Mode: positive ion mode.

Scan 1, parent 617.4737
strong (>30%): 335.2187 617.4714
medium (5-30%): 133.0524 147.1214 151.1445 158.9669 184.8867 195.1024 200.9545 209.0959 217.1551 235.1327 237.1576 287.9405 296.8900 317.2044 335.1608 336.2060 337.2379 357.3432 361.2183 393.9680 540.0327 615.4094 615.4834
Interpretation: Composition C36H66NaO6+; not identified further. A better scan would help confirm this. Retention 8.4 min.

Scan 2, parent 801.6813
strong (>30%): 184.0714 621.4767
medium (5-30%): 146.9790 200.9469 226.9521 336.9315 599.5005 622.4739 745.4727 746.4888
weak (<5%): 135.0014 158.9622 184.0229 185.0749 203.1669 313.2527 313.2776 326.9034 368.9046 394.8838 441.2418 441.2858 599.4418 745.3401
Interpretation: Probably SM 41:1;O2, C46H93N2O6P, as [M+H]+. Retention 8.5 min.

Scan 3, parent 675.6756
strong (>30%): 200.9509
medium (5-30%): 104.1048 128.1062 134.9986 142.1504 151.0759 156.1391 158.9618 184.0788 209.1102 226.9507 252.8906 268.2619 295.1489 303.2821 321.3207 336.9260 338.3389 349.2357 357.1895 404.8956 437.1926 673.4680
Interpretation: Composition C44H87N2O2+; not identified further. A better scan would help confirm this. Much of the strong signal is not assigned to this ion. Retention 8.3 min.

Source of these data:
Source given for the study: animalia
MS platform: maXis
Preparation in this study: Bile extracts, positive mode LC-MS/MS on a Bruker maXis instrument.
Method: positive mode LC-MS/MS, maXis
Material: bile
Dataset: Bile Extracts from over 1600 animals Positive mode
Keywords: Bile Acids, Animals, Bile Salts
